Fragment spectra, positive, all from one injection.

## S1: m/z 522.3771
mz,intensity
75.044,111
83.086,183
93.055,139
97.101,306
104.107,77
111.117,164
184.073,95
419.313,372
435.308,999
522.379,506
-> Tentative composition C28H53NNaO6+. A better scan would help confirm this. Retention time: 9.8 min.
Assigned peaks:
  75.044: C3H7O2+
  83.086: C6H11+
  93.055: C3H9O3+
  97.101: C7H13+
  104.107: C5H14NO+
  111.117: C8H15+
  419.313: C24H44NaO4+ loss of C4H9NO2
  435.308: C24H44NaO5+ loss of C4H9NO
  522.379: C28H53NNaO6+ precursor

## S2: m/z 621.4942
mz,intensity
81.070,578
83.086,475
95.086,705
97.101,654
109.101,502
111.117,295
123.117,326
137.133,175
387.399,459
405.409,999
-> Composition C34H69O9+; not identified further. Class: Fatty Acyls. Retention time: 9.8 min.
Assigned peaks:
  81.070: C6H9+
  83.086: C6H11+
  95.086: C7H11+
  97.101: C7H13+
  109.101: C8H13+
  111.117: C8H15+
  123.117: C9H15+
  137.133: C10H17+

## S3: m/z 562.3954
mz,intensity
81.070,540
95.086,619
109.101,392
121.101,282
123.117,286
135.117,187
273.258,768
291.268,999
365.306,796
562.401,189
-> Formula candidates: C29H56NO9+ (97% of fragment height). Assuming C29H56NO9+: main product ions: 365.306 C23H41O3+, 291.268 C20H35O+, 273.258 C20H33+, 135.117 C10H15+, 123.117 C9H15+, 121.101 C9H13+, 109.101 C8H13+, 95.086 C7H11+, 81.070 C6H9+. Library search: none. Retention time: 9.8 min.

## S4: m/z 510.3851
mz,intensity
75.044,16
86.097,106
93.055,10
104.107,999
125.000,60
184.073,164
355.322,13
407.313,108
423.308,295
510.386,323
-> Small ions: 104.107 C5H14NO+, 86.097 C5H12N+. No formula scored well. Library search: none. Retention time: 9.8 min.

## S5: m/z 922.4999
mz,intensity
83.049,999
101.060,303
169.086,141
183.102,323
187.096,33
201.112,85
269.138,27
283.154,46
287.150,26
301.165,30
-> Small ions: 101.060 C5H9O2+, 83.049 C5H7O+. No formula scored well. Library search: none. Retention time: 9.8 min.

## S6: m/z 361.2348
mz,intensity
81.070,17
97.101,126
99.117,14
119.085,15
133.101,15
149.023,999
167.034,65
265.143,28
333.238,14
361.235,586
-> Composition C20H34NaO4+; not identified further. Another ion of the same compound would help confirm this. Retention time: 9.8 min.

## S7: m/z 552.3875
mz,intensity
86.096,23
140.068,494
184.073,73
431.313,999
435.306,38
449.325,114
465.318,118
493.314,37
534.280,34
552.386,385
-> Tentative composition C29H55NNaO7+. Retention time: 9.8 min.
Assigned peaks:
  140.068: C5H11NNaO2+
  431.313: C25H44NaO4+ loss of C4H11NO3
  465.318: C25H46NaO6+ loss of C4H9NO
  552.386: C29H55NNaO7+ precursor

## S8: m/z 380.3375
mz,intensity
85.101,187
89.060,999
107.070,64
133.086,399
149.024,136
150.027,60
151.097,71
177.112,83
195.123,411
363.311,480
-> Likely 3,6,9,12-Tetraoxatetracosan-1-ol, CCCCCCCCCCCCOCCOCCOCCOCCO or a close isomer (C20H42O5, [M+NH4]+). Class: Organooxygen compounds. Retention time: 9.9 min.
Possible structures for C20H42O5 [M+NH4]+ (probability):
  3,6,9,12-Tetraoxatetracosan-1-ol, CCCCCCCCCCCCOCCOCCOCCOCCO 0.41
  2-[2-[2-[2-(3-methylundecoxy)ethoxy]ethoxy]ethoxy]ethanol, CCCCCCCCC(C)CCOCCOCCOCCOCCO 0.06
  other 0.53
Assigned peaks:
  85.101: C6H13+
  107.070: C4H11O3+
  151.097: C6H15O4+
  195.123: C8H19O5+ loss of C12H27N
  363.311: C20H43O5+ loss of NH3

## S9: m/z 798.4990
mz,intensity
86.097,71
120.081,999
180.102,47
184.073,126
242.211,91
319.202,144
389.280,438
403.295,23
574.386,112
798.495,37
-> Small ions: 120.081 C8H10N+, 86.097 C5H12N+. No formula scored well. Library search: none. Retention time: 9.9 min.

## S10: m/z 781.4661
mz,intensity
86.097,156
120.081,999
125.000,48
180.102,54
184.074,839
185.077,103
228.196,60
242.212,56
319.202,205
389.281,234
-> Small ions: 120.081 C8H10N+, 86.097 C5H12N+. No formula scored well. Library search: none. Retention time: 9.9 min.

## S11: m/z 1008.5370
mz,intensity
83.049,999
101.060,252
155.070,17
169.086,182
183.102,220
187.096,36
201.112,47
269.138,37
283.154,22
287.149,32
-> Tentative composition C48H82NO21+. Retention time: 9.9 min.
Assigned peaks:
  83.049: C5H7O+
  101.060: C5H9O2+
  169.086: C9H13O3+
  183.102: C10H15O3+
  201.112: C10H17O4+

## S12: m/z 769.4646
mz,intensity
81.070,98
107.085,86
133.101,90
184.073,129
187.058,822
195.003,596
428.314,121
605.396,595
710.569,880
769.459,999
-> Small ions: 133.101 C10H13+, 107.085 C8H11+, 81.070 C6H9+. No formula scored well. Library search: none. Retention time: 9.9 min.

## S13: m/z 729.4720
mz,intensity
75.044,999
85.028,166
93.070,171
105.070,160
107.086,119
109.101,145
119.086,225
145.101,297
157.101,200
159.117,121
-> Tentative composition C46H65O7+. Retention time: 9.9 min.
Assigned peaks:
  75.044: C3H7O2+
  85.028: C4H5O2+
  93.070: C7H9+
  105.070: C8H9+
  107.086: C8H11+
  109.101: C8H13+
  119.086: C9H11+
  145.101: C11H13+
  157.101: C12H13+
  159.117: C12H15+

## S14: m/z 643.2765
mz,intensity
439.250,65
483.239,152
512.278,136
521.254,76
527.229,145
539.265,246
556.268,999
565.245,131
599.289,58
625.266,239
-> C35H39N4O8+; most likely C35H38N4O8 as [M+H]+. No structure assigned. Class: Tetrapyrroles and derivatives. Retention time: 9.9 min.
Assigned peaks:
  439.250: C28H31N4O+
  527.229: C30H31N4O5+ loss of C5H8O3
  565.245: C33H33N4O5+ loss of C2H6O3
  599.289: C34H39N4O6+ loss of CO2
  625.266: C35H37N4O7+ loss of H2O

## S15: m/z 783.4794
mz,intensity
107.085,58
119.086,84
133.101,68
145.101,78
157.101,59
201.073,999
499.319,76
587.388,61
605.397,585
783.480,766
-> C47H68NaO8+; most likely C47H68O8 as [M+Na]+. No structure assigned. Retention time: 9.9 min.
Assigned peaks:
  107.085: C8H11+
  119.086: C9H11+
  133.101: C10H13+
  145.101: C11H13+
  157.101: C12H13+
  201.073: C7H14NaO5+
  499.319: C32H44NaO3+
  587.388: C40H52NaO2+ loss of C7H16O6
  605.397: C40H54NaO3+ loss of C7H14O5
  783.480: C47H68NaO8+ precursor

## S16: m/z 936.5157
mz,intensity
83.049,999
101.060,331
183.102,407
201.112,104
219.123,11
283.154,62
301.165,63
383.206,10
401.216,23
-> Small ions: 101.060 C5H9O2+, 83.049 C5H7O+. No formula scored well. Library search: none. Retention time: 9.9 min.

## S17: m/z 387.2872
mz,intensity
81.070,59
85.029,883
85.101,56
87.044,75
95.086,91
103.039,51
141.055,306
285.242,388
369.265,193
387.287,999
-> Small ions: 141.055 C7H9O3+, 103.039 C4H7O3+, 95.086 C7H11+, 87.044 C4H7O2+, 85.101 C6H13+, 85.029 C4H5O2+, 81.070 C6H9+. No formula scored well. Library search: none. Retention time: 9.9 min.

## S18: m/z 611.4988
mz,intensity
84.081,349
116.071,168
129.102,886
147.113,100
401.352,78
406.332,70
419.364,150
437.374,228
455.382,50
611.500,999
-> Tentative composition C35H67N2O6+. Retention time: 9.9 min.
Assigned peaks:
  84.081: C5H10N+
  116.071: C5H10NO2+
  129.102: C6H13N2O+
  147.113: C6H15N2O2+
  406.332: C25H44NO3+
  419.364: C26H47N2O2+ loss of C9H20O4
  437.374: C26H49N2O3+ loss of C9H18O3
  611.500: C35H67N2O6+ precursor

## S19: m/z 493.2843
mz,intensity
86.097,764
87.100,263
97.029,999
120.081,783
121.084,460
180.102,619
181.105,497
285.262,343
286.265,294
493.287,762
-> Small ions: 120.081 C8H10N+, 97.029 C5H5O2+, 86.097 C5H12N+. Formula candidates: C25H41N4O4S+ (76% of fragment height). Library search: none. Retention time: 10.0 min.

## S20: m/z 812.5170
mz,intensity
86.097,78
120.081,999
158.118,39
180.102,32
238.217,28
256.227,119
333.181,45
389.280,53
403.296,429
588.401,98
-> Small ions: 120.081 C8H10N+, 86.097 C5H12N+. No formula scored well. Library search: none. Retention time: 10.0 min.

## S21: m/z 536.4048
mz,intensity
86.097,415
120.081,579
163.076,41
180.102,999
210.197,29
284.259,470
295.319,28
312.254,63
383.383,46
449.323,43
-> Small ions: 120.081 C8H10N+, 86.097 C5H12N+. Formula candidates: C30H54N3O5+ (88% of fragment height). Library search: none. Retention time: 10.0 min.

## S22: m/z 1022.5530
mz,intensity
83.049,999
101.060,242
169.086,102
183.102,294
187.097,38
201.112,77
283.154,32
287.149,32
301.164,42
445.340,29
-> Tentative composition C49H84NO21+. Retention time: 10.0 min.
Assigned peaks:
  83.049: C5H7O+
  101.060: C5H9O2+
  169.086: C9H13O3+
  183.102: C10H15O3+
  201.112: C10H17O4+
  301.164: C15H25O6+

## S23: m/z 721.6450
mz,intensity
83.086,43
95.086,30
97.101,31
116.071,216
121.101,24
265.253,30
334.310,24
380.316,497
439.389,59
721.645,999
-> Small ions: 116.071 C5H10NO2+, 97.101 C7H13+, 95.086 C7H11+, 83.086 C6H11+. Formula candidates: C44H85N2O5+ (97% of fragment height). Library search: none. Retention time: 10.0 min.

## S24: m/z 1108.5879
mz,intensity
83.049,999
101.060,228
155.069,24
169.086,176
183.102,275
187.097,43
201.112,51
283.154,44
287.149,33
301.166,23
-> Tentative composition C53H90NO23+. Retention time: 10.0 min.
Assigned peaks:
  83.049: C5H7O+
  101.060: C5H9O2+
  169.086: C9H13O3+
  183.102: C10H15O3+
  187.097: C9H15O4+
  201.112: C10H17O4+
  283.154: C15H23O5+

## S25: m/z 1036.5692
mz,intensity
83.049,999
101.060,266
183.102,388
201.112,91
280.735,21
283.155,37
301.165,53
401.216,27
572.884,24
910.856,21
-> Tentative composition C50H86NO21+. Retention time: 10.1 min.
Assigned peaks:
  83.049: C5H7O+
  101.060: C5H9O2+
  183.102: C10H15O3+
  201.112: C10H17O4+
  301.165: C15H25O6+

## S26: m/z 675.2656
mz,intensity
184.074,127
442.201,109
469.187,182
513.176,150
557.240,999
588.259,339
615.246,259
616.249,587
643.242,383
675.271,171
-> Tentative composition C35H39N4O10+. Retention time: 10.1 min.
Assigned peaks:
  442.201: C28H28NO4+
  588.259: C34H38NO8+ loss of CHN3O2
  615.246: C33H35N4O8+ loss of C2H4O2
  643.242: C34H35N4O9+ loss of CH4O
  675.271: C35H39N4O10+ precursor

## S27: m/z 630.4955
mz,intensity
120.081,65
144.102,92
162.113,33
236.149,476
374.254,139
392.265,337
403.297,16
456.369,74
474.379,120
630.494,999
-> Tentative composition C35H68NO8+. Retention time: 10.1 min.
Assigned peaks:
  120.081: C8H10N+
  144.102: C7H14NO2+
  162.113: C7H16NO3+
  236.149: C10H22NO5+
  374.254: C19H36NO6+
  392.265: C19H38NO7+
  456.369: C26H50NO5+ loss of C9H18O3
  474.379: C26H52NO6+ loss of C9H16O2
  630.494: C35H68NO8+ precursor

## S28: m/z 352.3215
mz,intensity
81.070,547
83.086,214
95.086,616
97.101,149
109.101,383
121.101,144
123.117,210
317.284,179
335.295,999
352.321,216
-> A weak lead: FA 22:3, C22H38O2, [M+NH4]+. Retention time: 10.1 min.
Assigned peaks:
  81.070: C6H9+
  83.086: C6H11+
  95.086: C7H11+
  97.101: C7H13+
  109.101: C8H13+
  121.101: C9H13+
  123.117: C9H15+
  317.284: C22H37O+ loss of H2O + NH3
  335.295: C22H39O2+ loss of NH3
  352.321: C22H42NO2+ precursor

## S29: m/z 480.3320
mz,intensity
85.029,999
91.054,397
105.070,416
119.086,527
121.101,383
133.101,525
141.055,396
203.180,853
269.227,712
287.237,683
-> C27H46NO6+; most likely C27H42O6 as [M+NH4]+. No structure assigned. Retention time: 10.1 min.
Possible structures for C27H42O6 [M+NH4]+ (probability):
  C=C(COCC(O)COC(=O)CCCC=CCC=CCC=CCC=CCCCCC)C(=O)O 0.11
  other 0.89
Assigned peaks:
  85.029: C4H5O2+
  91.054: C7H7+
  105.070: C8H9+
  119.086: C9H11+
  121.101: C9H13+
  133.101: C10H13+
  141.055: C7H9O3+
  203.180: C15H23+
  269.227: C20H29+
  287.237: C20H31O+ loss of C7H15NO5

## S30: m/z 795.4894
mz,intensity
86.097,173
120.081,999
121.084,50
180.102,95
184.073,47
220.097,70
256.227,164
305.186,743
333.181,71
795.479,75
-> Small ions: 120.081 C8H10N+, 86.097 C5H12N+. No formula scored well. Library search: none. Retention time: 10.1 min.

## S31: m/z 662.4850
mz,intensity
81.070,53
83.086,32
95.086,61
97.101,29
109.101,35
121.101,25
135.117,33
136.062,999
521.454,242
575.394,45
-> Small ions: 136.062 C5H6N5+, 95.086 C7H11+, 81.070 C6H9+. Formula candidates: C36H64N5O6+ (91% of fragment height). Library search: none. Retention time: 10.1 min.

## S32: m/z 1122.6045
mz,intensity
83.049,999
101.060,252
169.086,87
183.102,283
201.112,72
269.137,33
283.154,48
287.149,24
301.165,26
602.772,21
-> Small ions: 101.060 C5H9O2+, 83.049 C5H7O+. No formula scored well. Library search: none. Retention time: 10.1 min.

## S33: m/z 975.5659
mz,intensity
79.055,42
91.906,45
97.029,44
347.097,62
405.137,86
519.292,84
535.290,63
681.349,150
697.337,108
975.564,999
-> Small ions: 97.029 C5H5O2+, 79.055 C6H7+. No formula scored well. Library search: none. Retention time: 10.1 min.

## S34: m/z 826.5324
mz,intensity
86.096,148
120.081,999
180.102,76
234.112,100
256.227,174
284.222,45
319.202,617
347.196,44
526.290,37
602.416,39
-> Small ions: 120.081 C8H10N+, 86.096 C5H12N+. No formula scored well. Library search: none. Retention time: 10.1 min.

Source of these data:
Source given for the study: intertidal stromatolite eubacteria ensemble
MS platform: Q Exactive
Preparation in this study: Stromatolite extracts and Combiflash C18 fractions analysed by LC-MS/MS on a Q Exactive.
Run details: material: stromatolite; setting: intertidal pool; flag: 7
Project: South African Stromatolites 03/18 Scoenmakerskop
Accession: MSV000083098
